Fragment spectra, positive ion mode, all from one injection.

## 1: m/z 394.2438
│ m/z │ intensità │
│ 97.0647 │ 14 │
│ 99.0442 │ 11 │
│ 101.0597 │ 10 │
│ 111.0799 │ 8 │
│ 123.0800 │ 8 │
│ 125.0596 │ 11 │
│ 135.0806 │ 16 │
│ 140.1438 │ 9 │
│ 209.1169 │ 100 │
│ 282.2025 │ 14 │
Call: Ranked ion formulas (unconfirmed): C18H36NO8+ (score 0.57, explains 81%). Under C18H36NO8+: fragments: 209.1169 C12H17O3+, 135.0806 C9H11O+, 125.0596 C7H9O2+, 123.0800 C8H11O+, 111.0799 C7H11O+, 101.0597 C5H9O2+, 99.0442 C5H7O2+, 97.0647 C6H9O+. tR 280 s.

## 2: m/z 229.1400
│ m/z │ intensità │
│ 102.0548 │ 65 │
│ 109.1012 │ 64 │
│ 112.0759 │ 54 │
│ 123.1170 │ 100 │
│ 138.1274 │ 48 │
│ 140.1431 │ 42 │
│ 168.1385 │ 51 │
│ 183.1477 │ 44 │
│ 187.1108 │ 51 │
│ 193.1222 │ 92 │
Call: Not annotated. tR 282 s.

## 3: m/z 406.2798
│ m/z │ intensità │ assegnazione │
│ 97.0648 │ 100 │ C6H9O+ │
│ 99.0441 │ 86 │ C5H7O2+ │
│ 100.1122 │ 60 │  │
│ 111.0804 │ 64 │ C7H11O+ │
│ 113.0597 │ 78 │ C6H9O2+ │
│ 115.0754 │ 57 │ C6H11O2+ │
│ 121.1010 │ 42 │ C9H13+ │
│ 123.0803 │ 91 │ C8H11O+ │
│ 157.0858 │ 54 │ C8H13O3+ │
│ 167.1066 │ 41 │ C10H15O2+ │
Call: Best ion formula, uncertain: C20H40NO7+. The call may need more than this one scan. tR 283 s.

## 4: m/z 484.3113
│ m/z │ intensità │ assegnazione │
│ 95.0856 │ 33 │ C7H11+ │
│ 97.0648 │ 99 │ C6H9O+ │
│ 99.0441 │ 59 │ C5H7O2+ │
│ 101.0598 │ 52 │ C5H9O2+ │
│ 111.0802 │ 25 │ C7H11O+ │
│ 113.0597 │ 34 │ C6H9O2+ │
│ 115.0754 │ 33 │ C6H11O2+ │
│ 123.0803 │ 100 │ C8H11O+ │
│ 131.0701 │ 45 │ C6H11O3+ │
│ 141.0909 │ 28 │ C8H13O2+ │
Call: Likely formula C22H42O10 ([M+NH4]+, ion C22H46NO10+). tR 284 s.

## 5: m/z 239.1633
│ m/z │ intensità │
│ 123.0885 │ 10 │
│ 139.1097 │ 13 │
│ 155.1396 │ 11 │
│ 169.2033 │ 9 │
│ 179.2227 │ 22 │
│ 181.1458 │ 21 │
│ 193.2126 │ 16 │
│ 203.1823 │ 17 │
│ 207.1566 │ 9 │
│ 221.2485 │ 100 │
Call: Best ion formula, uncertain: C14H23O3+. A better scan would help confirm this. Much of the strong signal is not assigned to this ion. tR 285 s.

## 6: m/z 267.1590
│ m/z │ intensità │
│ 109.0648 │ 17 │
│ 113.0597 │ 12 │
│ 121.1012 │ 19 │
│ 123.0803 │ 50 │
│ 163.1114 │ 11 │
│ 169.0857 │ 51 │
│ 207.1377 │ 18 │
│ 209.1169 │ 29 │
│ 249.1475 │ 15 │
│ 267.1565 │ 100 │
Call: Neutral losses: C2H4O2 to 207.1377, C6H10O4 to 121.1012. Low-mass fragments fit 121.1012 C9H13+. tR 286 s.

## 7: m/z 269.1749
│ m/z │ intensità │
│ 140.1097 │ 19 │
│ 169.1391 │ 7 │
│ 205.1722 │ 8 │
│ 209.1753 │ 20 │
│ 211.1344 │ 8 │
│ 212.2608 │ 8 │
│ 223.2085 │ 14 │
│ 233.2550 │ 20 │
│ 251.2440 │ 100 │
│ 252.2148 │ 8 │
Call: The ion is C15H25O4+. A better scan would help confirm this. Much of the strong signal is not assigned to this ion. tR 288 s.

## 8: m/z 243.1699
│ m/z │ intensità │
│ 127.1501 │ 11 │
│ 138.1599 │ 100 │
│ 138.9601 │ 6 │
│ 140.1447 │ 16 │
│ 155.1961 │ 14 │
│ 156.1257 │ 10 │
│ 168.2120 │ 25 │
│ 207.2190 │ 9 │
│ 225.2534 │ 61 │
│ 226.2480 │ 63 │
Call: The ion is C12H23N2O3+. A better scan would help confirm this. Much of the strong signal is not assigned to this ion. tR 289 s.

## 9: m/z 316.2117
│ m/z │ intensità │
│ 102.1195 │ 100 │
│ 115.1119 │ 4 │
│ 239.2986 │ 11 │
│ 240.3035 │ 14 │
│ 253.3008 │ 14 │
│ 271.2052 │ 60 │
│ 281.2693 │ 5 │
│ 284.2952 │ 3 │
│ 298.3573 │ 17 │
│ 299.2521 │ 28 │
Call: The ion is C16H30NO5+. A better scan would help confirm this. Much of the strong signal is not assigned to this ion. tR 292 s.

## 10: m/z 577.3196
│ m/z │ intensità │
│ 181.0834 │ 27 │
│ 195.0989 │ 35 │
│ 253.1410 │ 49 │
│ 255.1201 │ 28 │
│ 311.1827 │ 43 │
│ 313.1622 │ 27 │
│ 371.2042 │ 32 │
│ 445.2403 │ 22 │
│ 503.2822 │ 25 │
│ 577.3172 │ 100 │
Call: Ranked ion formulas (unconfirmed): C26H50NaO12+ (score 0.11, explains 100%). tR 292 s.

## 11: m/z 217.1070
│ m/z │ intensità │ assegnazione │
│ 101.0598 │ 3 │ C5H9O2+ │
│ 111.0441 │ 22 │ C6H7O2+ │
│ 129.0546 │ 3 │ C6H9O3+ │
│ 155.0702 │ 63 │ C8H11O3+ │
│ 161.0960 │ 11 │  │
│ 173.0807 │ 50 │ C8H13O4+ │
│ 175.1116 │ 10 │  │
│ 189.1272 │ 4 │  │
│ 199.0963 │ 8 │ C10H15O4+ │
│ 217.1073 │ 100 │ C10H17O5+ (precursor) │
Call: Best ion formula, uncertain: C10H17O5+. The call may need more than this one scan. tR 293 s.
Possible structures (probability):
  0.27 Lactone G (AA-DEG), O=C1CCCCC(=O)OCCOCCO1 as [M+H]+
  0.11 bis(2-hydroxyethyl) hexanedioate, O=C(CCCCC(=O)OCCO)OCCO as [M+H-H2O]+
  0.62 not listed

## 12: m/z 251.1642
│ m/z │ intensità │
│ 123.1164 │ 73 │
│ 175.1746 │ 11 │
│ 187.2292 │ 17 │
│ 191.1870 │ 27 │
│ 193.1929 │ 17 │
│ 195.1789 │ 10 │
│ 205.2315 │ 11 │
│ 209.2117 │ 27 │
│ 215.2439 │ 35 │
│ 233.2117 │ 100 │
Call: The ion is C15H23O3+. A better scan would help confirm this. Much of the strong signal is not assigned to this ion. tR 302 s.

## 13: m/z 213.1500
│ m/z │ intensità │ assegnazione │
│ 98.0964 │ 15 │  │
│ 109.1012 │ 8 │ C8H13+ │
│ 112.1121 │ 12 │  │
│ 138.1278 │ 8 │  │
│ 149.1323 │ 20 │ C11H17+ │
│ 153.1384 │ 29 │  │
│ 167.1429 │ 44 │ C11H19O+ │
│ 185.1535 │ 37 │ C11H21O2+ │
│ 195.1380 │ 11 │ C12H19O2+ │
│ 213.1473 │ 100 │ C12H21O3+ (precursor) │
Call: Likely formula C12H20O3 ([M+H]+, ion C12H21O3+). tR 303 s.

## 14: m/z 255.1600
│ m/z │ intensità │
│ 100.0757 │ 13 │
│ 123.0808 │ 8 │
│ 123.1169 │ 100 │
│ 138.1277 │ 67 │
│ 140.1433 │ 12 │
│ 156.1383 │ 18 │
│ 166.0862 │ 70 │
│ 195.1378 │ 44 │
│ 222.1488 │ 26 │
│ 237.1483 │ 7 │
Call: Best ion formula, uncertain: C14H23O4+. tR 305 s.

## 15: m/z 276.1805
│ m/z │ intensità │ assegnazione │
│ 101.0598 │ 11 │ C5H9O2+ │
│ 111.0804 │ 14 │ C7H11O+ │
│ 113.0594 │ 13 │ C6H9O2+ │
│ 125.0964 │ 8 │ C8H13O+ │
│ 131.0701 │ 100 │ C6H11O3+ │
│ 167.1064 │ 12 │ C10H15O2+ │
│ 185.1165 │ 34 │ C10H17O3+ │
│ 213.1120 │ 55 │ C11H17O4+ │
│ 258.1472 │ 11 │  │
│ 259.1167 │ 30 │  │
Call: Best ion formula, uncertain: C13H26NO5+. This ion alone may not settle the call. tR 306 s.

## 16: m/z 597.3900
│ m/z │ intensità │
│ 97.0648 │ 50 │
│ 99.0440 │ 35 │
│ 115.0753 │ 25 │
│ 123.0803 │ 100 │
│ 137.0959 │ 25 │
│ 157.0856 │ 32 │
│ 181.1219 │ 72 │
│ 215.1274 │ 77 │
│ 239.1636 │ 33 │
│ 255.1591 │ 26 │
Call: Ranked ion formulas (unconfirmed): C33H58O7P+ (score 0.37, explains 97%); C40H53O4+ (score 0.09, explains 94%). tR 306 s.

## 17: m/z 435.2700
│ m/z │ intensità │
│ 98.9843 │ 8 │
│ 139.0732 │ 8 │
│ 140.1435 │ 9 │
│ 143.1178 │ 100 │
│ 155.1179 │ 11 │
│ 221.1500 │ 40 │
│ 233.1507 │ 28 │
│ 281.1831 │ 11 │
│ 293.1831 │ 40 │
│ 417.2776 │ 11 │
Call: Low-mass fragments fit 140.1435 C9H18N+. tR 310 s.

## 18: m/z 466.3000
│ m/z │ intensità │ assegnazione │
│ 95.0856 │ 35 │ C7H11+ │
│ 97.0647 │ 100 │ C6H9O+ │
│ 99.0440 │ 79 │ C5H7O2+ │
│ 101.0596 │ 42 │ C5H9O2+ │
│ 111.0802 │ 29 │ C7H11O+ │
│ 113.0597 │ 45 │ C6H9O2+ │
│ 115.0753 │ 39 │ C6H11O2+ │
│ 123.0803 │ 69 │ C8H11O+ │
│ 131.0695 │ 24 │ C6H11O3+ │
│ 466.2959 │ 43 │ C22H44NO9+ (precursor) │
Call: Likely formula C22H40O9 ([M+NH4]+, ion C22H44NO9+). tR 311 s.

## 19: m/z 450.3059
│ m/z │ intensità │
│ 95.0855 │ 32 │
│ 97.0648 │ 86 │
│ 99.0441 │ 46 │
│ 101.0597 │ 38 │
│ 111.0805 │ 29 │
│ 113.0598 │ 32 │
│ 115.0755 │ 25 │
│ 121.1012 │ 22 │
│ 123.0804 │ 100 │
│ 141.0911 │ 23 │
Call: Ranked ion formulas (unconfirmed): C22H44NO8+ (score 0.55, explains 100%). Under C22H44NO8+: main product ions: 141.0911 C8H13O2+, 123.0804 C8H11O+, 121.1012 C9H13+, 115.0755 C6H11O2+, 113.0598 C6H9O2+, 111.0805 C7H11O+, 101.0597 C5H9O2+, 99.0441 C5H7O2+, 97.0648 C6H9O+, 95.0855 C7H11+. tR 314 s.

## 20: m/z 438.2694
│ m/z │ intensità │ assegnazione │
│ 97.0648 │ 78 │ C6H9O+ │
│ 98.0966 │ 31 │  │
│ 99.0439 │ 37 │ C5H7O2+ │
│ 111.0798 │ 26 │ C7H11O+ │
│ 113.0596 │ 100 │ C6H9O2+ │
│ 123.0803 │ 46 │ C8H11O+ │
│ 123.1178 │ 24 │ C9H15+ │
│ 131.0698 │ 38 │ C6H11O3+ │
│ 138.1275 │ 23 │  │
│ 140.1430 │ 51 │  │
Call: Best ion formula, uncertain: C20H40NO9+. A better scan would help confirm this. tR 316 s.

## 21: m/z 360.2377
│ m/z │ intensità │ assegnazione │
│ 91.0542 │ 33 │ C7H7+ │
│ 97.0650 │ 24 │ C6H9O+ │
│ 99.0439 │ 26 │ C5H7O2+ │
│ 113.0595 │ 20 │ C6H9O2+ │
│ 123.0804 │ 29 │ C8H11O+ │
│ 125.0595 │ 25 │ C7H9O2+ │
│ 139.0752 │ 19 │ C8H11O2+ │
│ 270.2060 │ 100 │ C15H28NO3+ │
│ 271.2083 │ 33 │  │
│ 360.2361 │ 23 │ C18H34NO6+ (precursor) │
Call: Best ion formula, uncertain: C18H34NO6+. The call may need more than this one scan. tR 320 s.

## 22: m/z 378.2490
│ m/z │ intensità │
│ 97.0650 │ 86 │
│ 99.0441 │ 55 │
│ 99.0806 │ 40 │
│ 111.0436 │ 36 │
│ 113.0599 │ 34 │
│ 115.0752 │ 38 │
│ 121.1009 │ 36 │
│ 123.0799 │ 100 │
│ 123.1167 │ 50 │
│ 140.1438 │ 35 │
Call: Ranked ion formulas (unconfirmed): C18H36NO7+ (score 0.57, explains 73%). Under C18H36NO7+: main product ions: 123.1167 C9H15+, 123.0799 C8H11O+, 121.1009 C9H13+, 115.0752 C6H11O2+, 113.0599 C6H9O2+, 111.0436 C6H7O2+, 99.0806 C6H11O+, 99.0441 C5H7O2+, 97.0650 C6H9O+. tR 322 s.

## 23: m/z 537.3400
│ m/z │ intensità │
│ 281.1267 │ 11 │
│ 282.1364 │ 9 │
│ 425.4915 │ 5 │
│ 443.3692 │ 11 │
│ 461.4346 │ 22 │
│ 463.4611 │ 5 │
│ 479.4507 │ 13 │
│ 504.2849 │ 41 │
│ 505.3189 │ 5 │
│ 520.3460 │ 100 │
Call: Reads as siloxane background ion. A better scan would help confirm this. tR 326 s.

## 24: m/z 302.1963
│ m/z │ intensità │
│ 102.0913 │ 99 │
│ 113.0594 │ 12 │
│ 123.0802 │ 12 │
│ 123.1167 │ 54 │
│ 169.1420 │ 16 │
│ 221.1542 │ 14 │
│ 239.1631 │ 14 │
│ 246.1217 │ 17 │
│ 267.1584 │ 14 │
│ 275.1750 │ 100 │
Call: Neutral losses: H2O + NH3 to 267.1584. Low-mass fragments fit 123.1167 C9H15+. tR 328 s.

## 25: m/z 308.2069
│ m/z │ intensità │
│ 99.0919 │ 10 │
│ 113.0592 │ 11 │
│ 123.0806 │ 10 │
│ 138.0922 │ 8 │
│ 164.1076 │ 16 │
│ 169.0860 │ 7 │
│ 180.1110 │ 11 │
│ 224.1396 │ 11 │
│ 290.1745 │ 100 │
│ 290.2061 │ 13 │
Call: Ranked ion formulas (unconfirmed): C15H26N5O2+ (score 0.13, explains 58%). Low-mass fragments fit 164.1076 C10H14NO+, 138.0922 C8H12NO+, 99.0919 C5H11N2+. tR 329 s.

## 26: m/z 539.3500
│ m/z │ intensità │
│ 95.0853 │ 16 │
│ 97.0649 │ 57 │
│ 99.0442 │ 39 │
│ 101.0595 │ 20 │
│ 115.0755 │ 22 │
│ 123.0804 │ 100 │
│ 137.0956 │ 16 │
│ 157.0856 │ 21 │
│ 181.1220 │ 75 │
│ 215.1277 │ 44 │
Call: Ranked ion formulas (unconfirmed): C29H51N2O5S+ (score 0.34, explains 91%). Low-mass fragments fit 95.0853 C7H11+. tR 331 s.

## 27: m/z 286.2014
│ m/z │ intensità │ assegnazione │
│ 101.0597 │ 31 │ C5H9O2+ │
│ 113.0598 │ 100 │ C6H9O2+ │
│ 123.0804 │ 51 │ C8H11O+ │
│ 140.1069 │ 64 │ C8H14NO+ │
│ 140.1430 │ 42 │ C9H18N+ │
│ 141.0549 │ 51 │ C7H9O3+ │
│ 169.1221 │ 20 │ C10H17O2+ │
│ 170.1169 │ 32 │ C9H16NO2+ │
│ 240.1674 │ 55 │  │
│ 268.1622 │ 35 │  │
Call: Best ion formula, uncertain: C15H28NO4+. A better scan would help confirm this. tR 332 s.

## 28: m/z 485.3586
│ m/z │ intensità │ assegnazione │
│ 102.0914 │ 34 │ C5H12NO+ │
│ 103.0947 │ 2 │  │
│ 123.1168 │ 4 │ C9H15+ │
│ 128.1070 │ 2 │ C7H14NO+ │
│ 184.1694 │ 6 │ C11H22NO+ (piece *C1CC(C)(C)N(CCO)C(C)(C)C1) │
│ 185.1729 │ 1 │  │
│ 302.1963 │ 15 │ C15H28NO5+ (piece *OC(=O)CCC(=O)OC1CC(C)(C)N(CCO)C(C)(C)C1) │
│ 303.1998 │ 3 │  │
│ 424.3056 │ 2 │ C24H42NO5+ │
│ 485.3580 │ 100 │ C26H49N2O6+ (precursor) │
Call: Likely CC1(C)CC(OC(=O)CCC(=O)OC2CC(C)(C)N(CCO)C(C)(C)C2)CC(C)(C)N1CCO (C26H48N2O6, [M+H]+). Class: Piperidines. tR 332 s.
Possible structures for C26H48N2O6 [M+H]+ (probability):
  0.71 CC1(C)CC(OC(=O)CCC(=O)OC2CC(C)(C)N(CCO)C(C)(C)C2)CC(C)(C)N1CCO
  0.04 CCON1C(C)(C)CC(OC(=O)CCC(=O)OC2CC(C)(C)N(OCC)C(C)(C)C2)CC1(C)C
  0.25 not listed

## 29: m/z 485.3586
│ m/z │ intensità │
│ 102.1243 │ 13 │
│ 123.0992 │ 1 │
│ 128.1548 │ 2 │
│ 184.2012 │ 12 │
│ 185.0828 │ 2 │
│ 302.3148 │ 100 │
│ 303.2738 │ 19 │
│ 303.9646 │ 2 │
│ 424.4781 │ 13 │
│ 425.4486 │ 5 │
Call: The ion is C26H49N2O6+. A better scan would help confirm this. tR 333 s.

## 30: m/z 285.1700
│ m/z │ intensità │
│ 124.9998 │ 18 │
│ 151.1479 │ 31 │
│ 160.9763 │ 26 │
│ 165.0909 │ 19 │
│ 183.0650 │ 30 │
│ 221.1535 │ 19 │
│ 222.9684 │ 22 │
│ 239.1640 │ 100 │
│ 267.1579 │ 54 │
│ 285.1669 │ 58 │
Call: Neutral losses: CH2O2 to 239.1640, CH2O2 + H2O to 221.1535. Low-mass fragments fit 151.1479 C11H19+. tR 333 s.

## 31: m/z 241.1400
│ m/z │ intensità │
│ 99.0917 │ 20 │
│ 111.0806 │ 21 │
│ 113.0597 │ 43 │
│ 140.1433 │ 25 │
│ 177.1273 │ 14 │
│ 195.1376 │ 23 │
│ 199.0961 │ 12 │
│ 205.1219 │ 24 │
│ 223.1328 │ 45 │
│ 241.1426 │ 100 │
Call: Not annotated. tR 335 s.

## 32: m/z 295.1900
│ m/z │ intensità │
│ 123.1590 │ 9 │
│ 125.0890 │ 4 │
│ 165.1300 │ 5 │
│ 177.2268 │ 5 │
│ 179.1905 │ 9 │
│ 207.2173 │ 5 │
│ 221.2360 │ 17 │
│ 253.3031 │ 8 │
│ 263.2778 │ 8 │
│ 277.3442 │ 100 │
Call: The ion is C17H27O4+. A better scan would help confirm this. Much of the strong signal is not assigned to this ion. tR 337 s.

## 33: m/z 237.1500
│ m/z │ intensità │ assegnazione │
│ 116.9681 │ 30 │  │
│ 123.0804 │ 10 │ C8H11O+ │
│ 137.0961 │ 9 │ C9H13O+ │
│ 177.1274 │ 15 │ C12H17O+ │
│ 179.1066 │ 25 │ C11H15O2+ │
│ 195.0360 │ 48 │  │
│ 195.1379 │ 16 │ C12H19O2+ │
│ 219.1378 │ 20 │ C14H19O2+ │
│ 219.1738 │ 13 │  │
│ 237.1478 │ 100 │ C14H21O3+ (precursor) │
Call: Best ion formula, uncertain: C14H21O3+. tR 337 s.

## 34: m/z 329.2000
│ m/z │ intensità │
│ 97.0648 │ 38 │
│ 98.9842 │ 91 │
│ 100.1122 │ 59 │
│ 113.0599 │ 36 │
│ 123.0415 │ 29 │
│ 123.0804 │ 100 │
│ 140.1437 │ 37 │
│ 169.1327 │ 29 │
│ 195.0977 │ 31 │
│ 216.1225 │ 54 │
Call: Low-mass fragments fit 140.1437 C9H18N+, 100.1122 C6H14N+. tR 338 s.

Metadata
Sample origin: Homo sapiens
MS platform: LTQ Orbitrap Velos
Method: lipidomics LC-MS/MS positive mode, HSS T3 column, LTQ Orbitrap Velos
Treatment: mock infection
Time: 12 h
Material: primary human airway epithelial cells
Project: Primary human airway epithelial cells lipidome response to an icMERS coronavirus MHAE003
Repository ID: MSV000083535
